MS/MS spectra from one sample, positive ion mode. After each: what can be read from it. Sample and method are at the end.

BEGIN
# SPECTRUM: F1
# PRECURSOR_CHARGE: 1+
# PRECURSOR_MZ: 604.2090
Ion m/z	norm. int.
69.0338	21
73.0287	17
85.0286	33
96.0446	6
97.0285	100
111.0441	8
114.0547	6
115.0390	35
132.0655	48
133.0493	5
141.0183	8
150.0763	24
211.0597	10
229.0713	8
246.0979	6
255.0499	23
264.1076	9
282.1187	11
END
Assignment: Tentative composition C22H38NO18+. Class: Organooxygen compounds. It comes off at 20 s.
Fragment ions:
282.1187: C10H20NO8+
264.1076: C10H18NO7+
255.0499: C11H11O7+
246.0979: C10H16NO6+
229.0713: C10H13O6+
211.0597: C10H11O5+
150.0763: C5H12NO4+
141.0183: C6H5O4+
133.0493: C5H9O4+
132.0655: C5H10NO3+
115.0390: C5H7O3+
114.0547: C5H8NO2+
111.0441: C6H7O2+
97.0285: C5H5O2+
96.0446: C5H6NO+
85.0286: C4H5O2+
73.0287: C3H5O2+
69.0338: C4H5O+

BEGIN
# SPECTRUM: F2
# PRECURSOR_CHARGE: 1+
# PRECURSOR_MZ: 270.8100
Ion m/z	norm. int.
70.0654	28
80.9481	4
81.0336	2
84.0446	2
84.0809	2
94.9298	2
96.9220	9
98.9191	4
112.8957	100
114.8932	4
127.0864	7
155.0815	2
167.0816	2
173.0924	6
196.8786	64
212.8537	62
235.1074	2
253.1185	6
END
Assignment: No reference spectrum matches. No formula scored well. Small ions: 70.0654 C4H8N+. Often a marker: 70.0654 (proline immonium); isomers are possible. It comes off at 16 s.

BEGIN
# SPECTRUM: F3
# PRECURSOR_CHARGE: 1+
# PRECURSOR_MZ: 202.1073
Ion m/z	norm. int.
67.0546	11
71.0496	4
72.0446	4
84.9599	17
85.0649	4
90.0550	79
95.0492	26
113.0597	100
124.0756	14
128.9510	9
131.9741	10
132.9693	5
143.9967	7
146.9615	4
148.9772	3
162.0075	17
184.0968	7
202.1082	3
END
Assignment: C9H16NO4+; most likely C9H15NO4 as [M+H]+. No structure assigned. Class: Carboxylic acids and derivatives. It comes off at 46 s.
Fragment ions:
202.1082: precursor
184.0968: C9H14NO3+ (H2O lost)
124.0756: C7H10NO+ (C2H6O3 lost)
113.0597: C6H9O2+ (C3H7NO2 lost)
95.0492: C6H7O+
90.0550: C3H8NO2+
72.0446: C3H6NO+
71.0496: C4H7O+
67.0546: C5H7+

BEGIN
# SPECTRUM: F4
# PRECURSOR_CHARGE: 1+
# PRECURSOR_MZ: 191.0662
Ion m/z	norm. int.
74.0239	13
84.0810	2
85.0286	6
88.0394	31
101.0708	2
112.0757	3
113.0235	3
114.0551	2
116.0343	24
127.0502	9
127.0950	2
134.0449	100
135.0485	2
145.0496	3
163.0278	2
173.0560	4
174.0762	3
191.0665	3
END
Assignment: Likely Glycyl-dl-aspartic acid, NCC(=O)NC(CC(=O)O)C(=O)O or a close isomer (C6H10N2O5, [M+H]+). Class: Carboxylic acids and derivatives. It comes off at 19 s.
Fragment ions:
191.0665: precursor
173.0560: C6H9N2O4+ (H2O lost)
134.0449: C4H8NO4+ (C2H3NO lost)
127.0502: C5H7N2O2+ (CH2O2 + H2O lost)
116.0343: C4H6NO3+ (C2H5NO2 lost)
88.0394: C3H6NO2+
85.0286: C4H5O2+
74.0239: C2H4NO2+
Candidates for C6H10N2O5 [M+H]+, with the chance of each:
Glycyl-dl-aspartic acid, NCC(=O)NC(CC(=O)O)C(=O)O (0.70)
not listed (0.30)

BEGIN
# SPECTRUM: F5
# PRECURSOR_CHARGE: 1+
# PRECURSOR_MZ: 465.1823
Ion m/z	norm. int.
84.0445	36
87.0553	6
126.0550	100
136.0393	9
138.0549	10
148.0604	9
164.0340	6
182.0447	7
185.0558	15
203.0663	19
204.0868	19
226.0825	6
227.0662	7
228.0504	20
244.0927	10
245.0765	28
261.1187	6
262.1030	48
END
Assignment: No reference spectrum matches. No formula scored well. Neutral losses: C8H13NO5 to 262.1030. Small ions: 138.0549 C7H8NO2+, 126.0550 C6H8NO2+, 87.0553 C3H7N2O+, 84.0445 C4H6NO+. Often a marker: 84.0445 (glutamate or glutamine fragment); isomers are possible. It comes off at 19 s.

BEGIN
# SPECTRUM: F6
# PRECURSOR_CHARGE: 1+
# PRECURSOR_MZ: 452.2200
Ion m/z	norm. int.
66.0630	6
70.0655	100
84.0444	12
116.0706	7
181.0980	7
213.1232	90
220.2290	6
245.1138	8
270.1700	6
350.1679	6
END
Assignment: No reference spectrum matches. No formula scored well. Small ions: 116.0706 C5H10NO2+, 84.0444 C4H6NO+, 70.0655 C4H8N+. Often a marker: 70.0655 (proline immonium); isomers are possible. It comes off at 48 s.

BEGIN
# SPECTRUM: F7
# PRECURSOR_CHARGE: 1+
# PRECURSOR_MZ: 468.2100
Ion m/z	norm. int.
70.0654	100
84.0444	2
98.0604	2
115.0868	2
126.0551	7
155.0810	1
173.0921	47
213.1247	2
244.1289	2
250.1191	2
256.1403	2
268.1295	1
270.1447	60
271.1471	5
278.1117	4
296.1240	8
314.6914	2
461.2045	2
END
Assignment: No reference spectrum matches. Tentative formulas, best first: C23H31N3NaO6+ (score 0.09, explains 95%). Small ions: 173.0921 C7H13N2O3+, 126.0551 C6H8NO2+, 70.0654 C4H8N+. Often a marker: 70.0654 (proline immonium); isomers are possible. It comes off at 37 s.

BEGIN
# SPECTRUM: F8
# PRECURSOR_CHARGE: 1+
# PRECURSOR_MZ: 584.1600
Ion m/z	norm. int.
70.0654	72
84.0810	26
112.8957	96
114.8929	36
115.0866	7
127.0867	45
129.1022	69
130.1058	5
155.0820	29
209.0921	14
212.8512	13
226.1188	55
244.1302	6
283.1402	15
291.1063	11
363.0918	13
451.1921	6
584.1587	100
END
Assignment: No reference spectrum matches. No formula scored well. Small ions: 155.0820 C7H11N2O2+, 129.1022 C6H13N2O+, 127.0867 C6H11N2O+, 115.0866 C5H11N2O+, 84.0810 C5H10N+, 70.0654 C4H8N+. Often a marker: 84.0810 (lysine or pipecolate immonium), 70.0654 (proline immonium); isomers are possible. It comes off at 16 s.

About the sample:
Organism: Homo sapiens
Instrument: Q Exactive
Preparation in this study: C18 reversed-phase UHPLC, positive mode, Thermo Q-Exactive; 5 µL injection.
Time: 16:00
Method: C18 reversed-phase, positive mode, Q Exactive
Title: SEED - - part 1 Jan 2018
